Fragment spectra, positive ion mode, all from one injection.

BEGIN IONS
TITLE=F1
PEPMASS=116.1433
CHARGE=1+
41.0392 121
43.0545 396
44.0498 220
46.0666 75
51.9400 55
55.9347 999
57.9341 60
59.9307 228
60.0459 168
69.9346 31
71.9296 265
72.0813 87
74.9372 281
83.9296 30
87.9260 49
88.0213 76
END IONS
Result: Likely formula C7H17N ([M+H]+, ion C7H18N+). Some main peaks are unassigned, so the spectrum may be mixed.

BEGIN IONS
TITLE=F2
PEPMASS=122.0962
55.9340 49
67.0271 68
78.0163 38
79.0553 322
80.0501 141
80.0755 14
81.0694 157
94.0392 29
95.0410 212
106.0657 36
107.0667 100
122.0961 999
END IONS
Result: Ion formula probably C8H12N+.

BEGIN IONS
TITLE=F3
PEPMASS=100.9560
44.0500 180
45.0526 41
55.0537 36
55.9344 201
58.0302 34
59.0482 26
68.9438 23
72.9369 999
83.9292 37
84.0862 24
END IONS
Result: Likely inorganic or metal-containing ion. Confidence 0.80.

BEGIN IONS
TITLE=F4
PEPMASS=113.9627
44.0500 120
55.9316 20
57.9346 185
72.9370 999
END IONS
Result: Likely inorganic or metal-containing ion. Confidence 0.80.

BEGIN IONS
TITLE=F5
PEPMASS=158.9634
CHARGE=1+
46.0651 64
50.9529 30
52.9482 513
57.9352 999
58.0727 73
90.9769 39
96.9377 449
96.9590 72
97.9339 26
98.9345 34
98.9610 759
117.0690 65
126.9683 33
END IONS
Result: Likely inorganic or metal-containing ion. Confidence 0.80.

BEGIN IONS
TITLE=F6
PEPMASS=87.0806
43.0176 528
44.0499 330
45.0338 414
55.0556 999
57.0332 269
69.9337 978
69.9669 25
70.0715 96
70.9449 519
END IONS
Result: Ion formula probably C5H11O+. This spectrum alone may not be enough to confirm it.

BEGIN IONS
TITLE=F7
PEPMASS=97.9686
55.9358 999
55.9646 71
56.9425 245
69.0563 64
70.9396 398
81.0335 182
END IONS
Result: Likely inorganic or metal-containing ion. Confidence 0.80.

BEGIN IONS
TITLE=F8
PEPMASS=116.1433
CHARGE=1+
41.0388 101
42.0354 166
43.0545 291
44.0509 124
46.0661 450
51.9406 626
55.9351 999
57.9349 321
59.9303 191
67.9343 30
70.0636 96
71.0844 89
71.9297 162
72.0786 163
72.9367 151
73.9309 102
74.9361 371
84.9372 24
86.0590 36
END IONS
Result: Ion formula probably C7H18N+. This spectrum alone may not be enough to confirm it. Some main peaks are unassigned, so the spectrum may be mixed.

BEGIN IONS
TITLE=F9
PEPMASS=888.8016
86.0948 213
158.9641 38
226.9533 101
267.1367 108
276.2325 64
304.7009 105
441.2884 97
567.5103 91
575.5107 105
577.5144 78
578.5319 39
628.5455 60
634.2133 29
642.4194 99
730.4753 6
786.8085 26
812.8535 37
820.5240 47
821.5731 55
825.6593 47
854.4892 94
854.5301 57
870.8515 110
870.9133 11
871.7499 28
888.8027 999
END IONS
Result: Ion formula probably C56H106NO6+.

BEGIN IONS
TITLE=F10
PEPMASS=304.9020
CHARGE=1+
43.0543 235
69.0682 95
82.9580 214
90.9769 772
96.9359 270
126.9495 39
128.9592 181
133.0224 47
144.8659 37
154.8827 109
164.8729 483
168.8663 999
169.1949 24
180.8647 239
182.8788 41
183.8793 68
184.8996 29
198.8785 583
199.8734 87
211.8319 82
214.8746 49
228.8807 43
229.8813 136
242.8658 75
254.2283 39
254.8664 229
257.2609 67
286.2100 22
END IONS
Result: Likely inorganic or metal-containing ion. Confidence 0.80.

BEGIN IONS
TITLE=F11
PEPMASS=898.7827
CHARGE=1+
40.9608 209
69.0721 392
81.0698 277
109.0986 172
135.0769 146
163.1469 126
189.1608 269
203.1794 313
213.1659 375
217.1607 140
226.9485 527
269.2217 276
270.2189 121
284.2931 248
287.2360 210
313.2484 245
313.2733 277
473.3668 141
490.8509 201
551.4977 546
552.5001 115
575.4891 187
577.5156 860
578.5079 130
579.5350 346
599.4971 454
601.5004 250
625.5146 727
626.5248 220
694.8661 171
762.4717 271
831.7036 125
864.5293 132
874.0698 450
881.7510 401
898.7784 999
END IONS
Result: Ion formula C57H104NO6+; adduct and structure open.

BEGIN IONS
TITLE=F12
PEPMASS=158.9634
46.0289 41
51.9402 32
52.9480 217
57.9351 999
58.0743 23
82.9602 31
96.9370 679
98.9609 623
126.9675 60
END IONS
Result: Likely inorganic or metal-containing ion. Confidence 0.80.

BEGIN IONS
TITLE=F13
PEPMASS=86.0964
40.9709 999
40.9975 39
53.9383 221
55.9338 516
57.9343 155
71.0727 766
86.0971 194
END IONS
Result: Ion formula probably C5H12N+. Some main peaks are unassigned, so the spectrum may be mixed.

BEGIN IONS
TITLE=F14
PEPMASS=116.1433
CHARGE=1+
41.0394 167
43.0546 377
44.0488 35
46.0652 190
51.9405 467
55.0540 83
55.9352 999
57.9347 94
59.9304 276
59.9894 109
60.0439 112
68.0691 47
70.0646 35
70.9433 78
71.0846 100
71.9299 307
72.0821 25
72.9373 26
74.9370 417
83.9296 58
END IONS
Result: Likely formula C7H17N ([M+H]+, ion C7H18N+). Some main peaks are unassigned, so the spectrum may be mixed.

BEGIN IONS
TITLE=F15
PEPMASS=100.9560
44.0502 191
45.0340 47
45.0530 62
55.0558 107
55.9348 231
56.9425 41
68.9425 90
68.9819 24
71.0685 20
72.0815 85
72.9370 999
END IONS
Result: Likely inorganic or metal-containing ion. Confidence 0.80.

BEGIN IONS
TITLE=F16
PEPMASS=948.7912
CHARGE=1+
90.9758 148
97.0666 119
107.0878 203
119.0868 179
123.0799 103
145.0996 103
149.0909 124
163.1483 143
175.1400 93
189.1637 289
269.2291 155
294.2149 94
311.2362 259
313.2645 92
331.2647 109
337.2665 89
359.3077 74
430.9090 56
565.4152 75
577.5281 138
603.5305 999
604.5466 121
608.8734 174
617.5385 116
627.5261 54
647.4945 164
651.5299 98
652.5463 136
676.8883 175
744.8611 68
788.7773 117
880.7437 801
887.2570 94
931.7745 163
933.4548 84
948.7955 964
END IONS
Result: Low-mass fragments fit 163.1483 C12H19+, 123.0799 C8H11O+. Formula: undetermined. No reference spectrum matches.

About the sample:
Sample origin: Homo sapiens
Acquired on: 6545 Q-TOF LC/MS
Project: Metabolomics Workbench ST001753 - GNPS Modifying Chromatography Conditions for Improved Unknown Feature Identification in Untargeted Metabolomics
